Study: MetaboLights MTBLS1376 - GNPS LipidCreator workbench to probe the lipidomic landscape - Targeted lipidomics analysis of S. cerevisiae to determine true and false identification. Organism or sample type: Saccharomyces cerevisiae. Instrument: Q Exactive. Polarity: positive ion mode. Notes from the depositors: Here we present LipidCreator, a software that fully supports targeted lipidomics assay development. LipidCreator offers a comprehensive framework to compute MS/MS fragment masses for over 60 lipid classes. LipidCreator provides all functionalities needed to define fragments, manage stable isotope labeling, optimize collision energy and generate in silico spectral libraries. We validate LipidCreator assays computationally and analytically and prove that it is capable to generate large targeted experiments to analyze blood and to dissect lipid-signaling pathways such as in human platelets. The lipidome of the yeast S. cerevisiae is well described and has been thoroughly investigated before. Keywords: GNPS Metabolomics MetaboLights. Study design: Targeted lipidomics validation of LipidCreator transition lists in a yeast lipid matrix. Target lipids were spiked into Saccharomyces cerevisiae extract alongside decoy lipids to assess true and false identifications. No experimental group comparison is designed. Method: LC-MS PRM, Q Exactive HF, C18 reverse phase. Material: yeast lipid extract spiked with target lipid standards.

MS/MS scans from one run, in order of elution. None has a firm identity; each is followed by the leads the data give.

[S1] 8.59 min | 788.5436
180.8916,30
184.0733,999 "C5H15NO4P+"
207.8705,29
211.9067,50
211.9326,129
211.9565,662
211.9697,132
463.4847,33
547.2266,27
604.3062,27
647.8925,31
728.5239,131 "C40H75NO8P+"
788.5403,27 "precursor"
ID: The ion is C42H79NO10P+. Class: Glycerophospholipids.

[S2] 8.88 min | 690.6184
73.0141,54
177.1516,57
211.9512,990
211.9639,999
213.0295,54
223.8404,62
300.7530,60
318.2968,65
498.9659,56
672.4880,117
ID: Reads as inorganic or metal-containing ion. A better scan would help confirm this.

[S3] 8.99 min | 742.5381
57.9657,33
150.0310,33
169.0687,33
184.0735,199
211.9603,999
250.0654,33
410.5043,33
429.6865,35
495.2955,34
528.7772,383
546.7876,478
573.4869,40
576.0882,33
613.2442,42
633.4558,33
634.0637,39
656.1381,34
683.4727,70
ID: Tentative composition C41H77NO8P+. A better scan would help confirm this.

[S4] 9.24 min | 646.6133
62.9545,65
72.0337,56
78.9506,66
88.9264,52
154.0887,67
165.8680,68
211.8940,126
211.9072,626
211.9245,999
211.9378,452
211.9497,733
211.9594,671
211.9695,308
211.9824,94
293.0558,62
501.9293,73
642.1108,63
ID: Reads as inorganic or metal-containing ion.

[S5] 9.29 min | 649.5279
97.1016,40 "C7H13+"
184.0733,353 "C5H15NO4P+"
303.3043,81 "C22H39+"
312.3259,999 "C20H42NO+"
321.3150,117 "C22H41O+"
338.3416,321 "C22H44NO+"
ID: Likely formula C35H73N2O6P ([M+H]+, ion C35H74N2O6P+).

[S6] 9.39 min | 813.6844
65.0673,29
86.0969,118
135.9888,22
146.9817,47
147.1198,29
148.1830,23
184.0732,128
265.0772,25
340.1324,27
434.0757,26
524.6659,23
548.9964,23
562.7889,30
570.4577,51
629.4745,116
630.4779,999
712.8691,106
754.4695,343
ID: Tentative composition C47H94N2O6P+.

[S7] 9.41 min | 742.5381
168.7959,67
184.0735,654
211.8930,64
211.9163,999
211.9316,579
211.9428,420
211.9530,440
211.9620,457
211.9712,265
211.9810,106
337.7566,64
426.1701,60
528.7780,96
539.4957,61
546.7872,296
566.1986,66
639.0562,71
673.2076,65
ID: Tentative composition C41H77NO8P+. This spectrum alone may not be enough to confirm it. Some main peaks are unassigned, so the spectrum may be mixed.

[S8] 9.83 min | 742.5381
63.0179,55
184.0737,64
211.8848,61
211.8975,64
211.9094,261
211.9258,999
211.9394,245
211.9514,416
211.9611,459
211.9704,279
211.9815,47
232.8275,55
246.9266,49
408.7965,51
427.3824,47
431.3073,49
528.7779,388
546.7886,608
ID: Tentative composition C41H77NO8P+. A better scan would help confirm this. Some main peaks are unassigned, so the spectrum may be mixed.

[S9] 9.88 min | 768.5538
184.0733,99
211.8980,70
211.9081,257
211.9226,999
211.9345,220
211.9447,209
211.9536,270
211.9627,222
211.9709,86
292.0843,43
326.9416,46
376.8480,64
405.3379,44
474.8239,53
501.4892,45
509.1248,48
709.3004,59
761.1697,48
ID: Tentative composition C43H79NO8P+. Some main peaks are unassigned, so the spectrum may be mixed.

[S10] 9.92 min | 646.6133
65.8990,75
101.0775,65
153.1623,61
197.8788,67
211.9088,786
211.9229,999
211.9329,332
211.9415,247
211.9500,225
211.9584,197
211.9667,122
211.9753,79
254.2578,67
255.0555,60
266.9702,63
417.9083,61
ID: Reads as inorganic or metal-containing ion. A better scan would help confirm this.

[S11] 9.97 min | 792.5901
184.0734,373 "C5H15NO4P+"
185.0769,34
612.4366,35
613.4400,400
672.5130,999 "C41H71NO4P+"
713.1049,50
724.4890,61
ID: Likely formula C46H82NO7P ([M+H]+, ion C46H83NO7P+). Class: Glycerophospholipids.

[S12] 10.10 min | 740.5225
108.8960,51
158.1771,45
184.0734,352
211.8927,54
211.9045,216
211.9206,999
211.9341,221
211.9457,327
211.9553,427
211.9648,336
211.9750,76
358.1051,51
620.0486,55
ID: Tentative composition C41H75NO8P+. A better scan would help confirm this. Some main peaks are unassigned, so the spectrum may be mixed.

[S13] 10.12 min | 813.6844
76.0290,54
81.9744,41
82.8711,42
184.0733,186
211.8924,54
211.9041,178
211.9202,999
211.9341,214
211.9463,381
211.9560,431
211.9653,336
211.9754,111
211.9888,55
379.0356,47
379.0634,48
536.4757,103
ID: Tentative composition C47H94N2O6P+. Some main peaks are unassigned, so the spectrum may be mixed.

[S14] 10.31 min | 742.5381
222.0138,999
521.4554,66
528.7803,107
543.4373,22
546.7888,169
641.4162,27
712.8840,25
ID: Tentative composition C41H77NO8P+. This spectrum alone may not be enough to confirm it.

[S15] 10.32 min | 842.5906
59.9010,49
65.0411,57
134.9230,60
184.0734,999 "C5H15NO4P+"
192.9190,51
255.8798,55
282.9868,53
305.7451,72
357.1088,55
419.2516,55
427.4915,53
521.9670,63
548.1812,62
552.8651,60
712.5911,165
812.2767,59
ID: Tentative composition C46H85NO10P+.
